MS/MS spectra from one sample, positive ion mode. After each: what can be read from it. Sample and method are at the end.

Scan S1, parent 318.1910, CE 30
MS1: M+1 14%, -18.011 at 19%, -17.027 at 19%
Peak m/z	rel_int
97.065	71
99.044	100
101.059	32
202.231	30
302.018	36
Tentative composition C15H28NO6+. It comes off at 16.6 min.
Annotated peaks: 101.059 = C5H9O2+ | 99.044 = C5H7O2+ | 97.065 = C6H9O+

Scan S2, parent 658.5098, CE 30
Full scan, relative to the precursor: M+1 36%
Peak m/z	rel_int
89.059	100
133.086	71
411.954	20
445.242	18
Likely formula C33H68O11 ([M+NH4]+, ion C33H72NO11+). It comes off at 16.6 min.
Candidates for C33H68O11 [M+NH4]+, with the chance of each: C13-Alcohol-10-ethoxylate, CCCCCCCCCCCCCOCCOCCOCCOCCOCCOCCOCCOCCOCCOCCO, p=0.22 | something else, p=0.78
Annotated peaks: 133.086 = C6H13O3+ | 89.059 = C4H9O2+

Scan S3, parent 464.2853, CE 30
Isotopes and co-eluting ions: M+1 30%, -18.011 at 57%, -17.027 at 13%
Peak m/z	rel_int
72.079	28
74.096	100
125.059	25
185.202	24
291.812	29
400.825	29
Tentative composition C22H42NO9+. This ion alone may not settle the call. It comes off at 16.6 min.
Annotated peaks: 125.059 = C7H9O2+ | 74.096 = C4H12N+

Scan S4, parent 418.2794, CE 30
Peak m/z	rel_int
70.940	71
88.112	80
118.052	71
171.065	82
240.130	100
Tentative composition C21H40NO7+. This scan alone may not settle the call. Some main peaks are unassigned, so the spectrum may be mixed. The spectrum may be mixed. It comes off at 16.6 min.

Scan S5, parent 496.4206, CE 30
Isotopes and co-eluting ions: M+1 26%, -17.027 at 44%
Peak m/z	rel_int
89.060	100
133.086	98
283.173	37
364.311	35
Tentative composition C26H58NO7+. It comes off at 16.6 min.
Candidates for C26H54O7 [M+NH4]+, with the chance of each: 3,6,9,12,15,18-Hexaoxadotriacontan-1-ol, CCCCCCCCCCCCCCOCCOCCOCCOCCOCCOCCO, p=0.18 | something else, p=0.82

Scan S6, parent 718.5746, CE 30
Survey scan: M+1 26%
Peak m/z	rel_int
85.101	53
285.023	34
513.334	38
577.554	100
Tentative composition C40H81NO7P+. Likely class: Glycerophospholipids. It comes off at 16.6 min.
Annotated peaks: 577.554 = C38H73O3+ | 85.101 = C6H13+

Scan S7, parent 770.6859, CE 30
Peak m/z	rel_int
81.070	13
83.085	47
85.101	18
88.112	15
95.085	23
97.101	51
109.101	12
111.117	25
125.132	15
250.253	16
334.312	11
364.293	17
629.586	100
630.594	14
Fragments with one fitting formula: 125.132 C9H17+, 111.117 C8H15+, 109.101 C8H13+, 97.101 C7H13+, 95.085 C7H11+, 88.112 C5H14N+, 85.101 C6H13+, 83.085 C6H11+, 81.070 C6H9+. No formula scored well. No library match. The spectrum may be mixed. It comes off at 16.6 min.

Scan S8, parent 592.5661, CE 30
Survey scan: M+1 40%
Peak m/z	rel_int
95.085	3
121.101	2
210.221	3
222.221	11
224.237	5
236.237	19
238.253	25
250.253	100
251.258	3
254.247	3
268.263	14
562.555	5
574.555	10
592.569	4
A weak lead: Cer 38:2;O2, C38H73NO3, [M+H]+. It comes off at 16.6 min.
Annotated peaks: 592.569 = C38H74NO3+ precursor | 574.555 = C38H72NO2+ loss of H2O | 562.555 = C37H72NO2+ loss of CH2O | 268.263 = C17H34NO+ | 250.253 = C17H32N+ | 238.253 = C16H32N+ | 236.237 = C16H30N+ | 224.237 = C15H30N+ | 222.221 = C15H28N+

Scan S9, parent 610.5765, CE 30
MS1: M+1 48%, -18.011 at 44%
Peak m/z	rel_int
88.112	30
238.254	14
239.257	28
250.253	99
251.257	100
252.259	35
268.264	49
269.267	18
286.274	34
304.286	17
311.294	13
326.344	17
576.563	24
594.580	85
The ion is C38H76NO4+. It comes off at 16.6 min.

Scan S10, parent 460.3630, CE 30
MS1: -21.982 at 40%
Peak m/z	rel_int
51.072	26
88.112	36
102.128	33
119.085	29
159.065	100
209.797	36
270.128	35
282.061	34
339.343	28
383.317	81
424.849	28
Tentative composition C25H50NO6+. It comes off at 16.6 min.

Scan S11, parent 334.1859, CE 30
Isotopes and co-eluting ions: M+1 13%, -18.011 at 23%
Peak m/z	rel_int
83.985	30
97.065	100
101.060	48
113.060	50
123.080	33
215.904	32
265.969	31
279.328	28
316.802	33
The ion is C15H28NO7+. This scan alone may not settle the call. It comes off at 16.6 min.
Annotated peaks: 123.080 = C8H11O+ | 113.060 = C6H9O2+ | 101.060 = C5H9O2+ | 97.065 = C6H9O+ | 83.985 = C3O3+•

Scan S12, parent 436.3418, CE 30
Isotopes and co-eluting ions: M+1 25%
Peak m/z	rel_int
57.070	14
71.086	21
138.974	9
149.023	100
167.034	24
Likely formula C26H42O4 ([M+NH4]+, ion C26H46NO4+). Likely class: Benzene and substituted derivatives. It comes off at 16.6 min.
Candidates for C26H42O4 [M+NH4]+, with the chance of each: Dinonyl phthalate, CCCCCCCCCOC(=O)c1ccccc1C(=O)OCCCCCCCCC, p=0.11 | Octyl decyl phthalate, CCCCCCCCCCOC(=O)c1ccccc1C(=O)OCCCCCCCC, p=0.05 | 1-O-heptyl 2-O-undecyl benzene-1,2-dicarboxylate, CCCCCCCCCCCOC(=O)c1ccccc1C(=O)OCCCCCCC, p=0.04 | bis(2-ethylheptyl) benzene-1,2-dicarboxylate, CCCCCC(CC)COC(=O)c1ccccc1C(=O)OCC(CC)CCCCC, p=0.03 | something else, p=0.77
Annotated peaks: 167.034 = C8H7O4+ | 149.023 = C8H5O3+ | 71.086 = C5H11+ | 57.070 = C4H9+

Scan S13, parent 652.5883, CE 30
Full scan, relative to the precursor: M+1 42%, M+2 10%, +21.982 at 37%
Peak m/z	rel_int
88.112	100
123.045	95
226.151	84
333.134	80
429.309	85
Tentative composition C40H78NO5+. This scan alone may not settle the call. It comes off at 16.6 min.

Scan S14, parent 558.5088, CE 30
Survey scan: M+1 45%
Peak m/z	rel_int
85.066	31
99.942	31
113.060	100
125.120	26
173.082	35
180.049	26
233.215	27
Tentative composition C33H68NO5+. This scan alone may not settle the call. It comes off at 16.6 min.

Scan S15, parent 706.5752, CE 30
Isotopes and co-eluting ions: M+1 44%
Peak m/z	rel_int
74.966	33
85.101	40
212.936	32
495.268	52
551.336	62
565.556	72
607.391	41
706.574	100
The ion is C39H81NO7P+. This scan alone may not settle the call. Some main peaks are unassigned, so the spectrum may be mixed. It comes off at 16.6 min.

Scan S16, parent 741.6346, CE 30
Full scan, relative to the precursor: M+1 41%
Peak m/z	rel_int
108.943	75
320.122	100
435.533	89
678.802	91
The ion is C43H85N2O7+. This ion alone may not settle the call. It comes off at 16.6 min.

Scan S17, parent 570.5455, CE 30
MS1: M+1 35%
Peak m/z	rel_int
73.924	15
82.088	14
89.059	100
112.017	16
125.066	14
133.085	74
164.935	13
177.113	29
Tentative composition C35H72NO4+. This scan alone may not settle the call. It comes off at 16.6 min.

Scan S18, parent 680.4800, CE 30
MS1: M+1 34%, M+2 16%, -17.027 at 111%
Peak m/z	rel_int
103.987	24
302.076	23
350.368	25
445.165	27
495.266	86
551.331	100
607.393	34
Tentative composition C42H67NO4P+. This scan alone may not settle the call. It comes off at 16.7 min.

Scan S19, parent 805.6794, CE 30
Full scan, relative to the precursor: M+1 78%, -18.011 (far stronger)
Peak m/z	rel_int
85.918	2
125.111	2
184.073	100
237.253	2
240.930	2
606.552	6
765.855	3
Probably PC O-37:1, C45H90NO7P, as [M+NH4]+. It comes off at 16.7 min.
Annotated peaks: 184.073 = C5H15NO4P+

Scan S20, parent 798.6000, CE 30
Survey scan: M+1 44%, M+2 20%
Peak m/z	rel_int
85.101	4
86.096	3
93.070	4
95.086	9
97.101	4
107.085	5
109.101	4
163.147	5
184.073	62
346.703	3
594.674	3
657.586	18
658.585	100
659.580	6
The ion is C45H85NO8P+. It comes off at 16.6 min.

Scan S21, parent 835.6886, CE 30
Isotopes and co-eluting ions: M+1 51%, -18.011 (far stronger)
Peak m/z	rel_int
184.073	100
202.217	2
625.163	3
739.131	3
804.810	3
Tentative composition C46H96N2O8P+. It comes off at 16.6 min.
Annotated peaks: 184.073 = C5H15NO4P+

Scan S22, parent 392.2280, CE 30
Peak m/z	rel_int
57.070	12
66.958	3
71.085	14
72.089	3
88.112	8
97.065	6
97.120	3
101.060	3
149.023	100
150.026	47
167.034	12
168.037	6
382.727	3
Tentative composition C18H34NO8+. This spectrum alone may not be enough to confirm it. The spectrum may be mixed. It comes off at 16.7 min.
Annotated peaks: 167.034 = C8H7O4+ | 149.023 = C8H5O3+ | 97.065 = C6H9O+ | 71.085 = C5H11+ | 57.070 = C4H9+

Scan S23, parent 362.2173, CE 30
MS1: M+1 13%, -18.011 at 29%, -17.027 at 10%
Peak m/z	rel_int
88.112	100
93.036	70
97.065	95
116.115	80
Tentative composition C17H32NO7+. This scan alone may not settle the call. It comes off at 16.7 min.
Annotated peaks: 97.065 = C6H9O+

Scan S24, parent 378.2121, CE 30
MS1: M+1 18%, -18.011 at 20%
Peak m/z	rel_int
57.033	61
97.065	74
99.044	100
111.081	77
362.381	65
Tentative composition C17H32NO8+. It comes off at 16.6 min.
Annotated peaks: 111.081 = C7H11O+ | 99.044 = C5H7O2+ | 97.065 = C6H9O+ | 57.033 = C3H5O+

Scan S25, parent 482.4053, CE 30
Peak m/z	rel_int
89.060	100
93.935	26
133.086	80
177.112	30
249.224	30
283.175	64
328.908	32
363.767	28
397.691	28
Tentatively CCCCCCCCCCCCCOCCOCCOCCOCCOCCOCCO or a related isomer (C25H52O7, [M+NH4]+). Likely class: Organooxygen compounds. It comes off at 16.6 min.
Candidates for C25H52O7 [M+NH4]+, with the chance of each: CCCCCCCCCCCCCOCCOCCOCCOCCOCCOCCO, p=0.43 | something else, p=0.57
Annotated peaks: 283.175 = C12H27O7+

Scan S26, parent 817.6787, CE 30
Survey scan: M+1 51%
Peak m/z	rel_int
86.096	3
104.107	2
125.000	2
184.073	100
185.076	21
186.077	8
Tentative composition C46H94N2O7P+. This ion alone may not settle the call. It comes off at 16.6 min.
Annotated peaks: 184.073 = C5H15NO4P+

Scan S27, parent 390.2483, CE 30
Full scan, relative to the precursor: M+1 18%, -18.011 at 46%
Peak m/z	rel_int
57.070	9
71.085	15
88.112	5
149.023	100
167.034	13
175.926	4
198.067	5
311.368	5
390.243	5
Fragments with one fitting formula: 88.112 C5H14N+, 71.085 C5H11+, 57.070 C4H9+. No formula scored well. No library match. It comes off at 16.6 min.

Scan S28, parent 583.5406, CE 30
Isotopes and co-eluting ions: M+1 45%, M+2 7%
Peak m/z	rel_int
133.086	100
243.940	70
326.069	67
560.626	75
Tentative composition C35H71N2O4+. This ion alone may not settle the call. Some main peaks are unassigned, so the spectrum may be mixed. It comes off at 16.6 min.

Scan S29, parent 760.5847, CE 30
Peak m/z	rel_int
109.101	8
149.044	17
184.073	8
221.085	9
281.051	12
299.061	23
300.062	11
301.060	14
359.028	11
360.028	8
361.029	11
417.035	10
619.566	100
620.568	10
Mass differences fit C2H8NO4P to 619.566. Fragments with one fitting formula: 149.044 C5H9O5+, 109.101 C8H13+. No formula scored well. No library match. The spectrum may be mixed. It comes off at 16.6 min.

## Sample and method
Source: Caenorhabditis elegans
Acquired on: Thermo Orbitrap ID-X Tribrid
Sample metadata: time: day 1 adult; medium: NGM plates with OP50, 51 mM NaCl; material: whole worms (day 1 adults); genotype: osm-8(dr170) ptr-23(dr180) double mutant; method: positive mode lipidomics, C18; sample source: C.Elegans tissue
Study: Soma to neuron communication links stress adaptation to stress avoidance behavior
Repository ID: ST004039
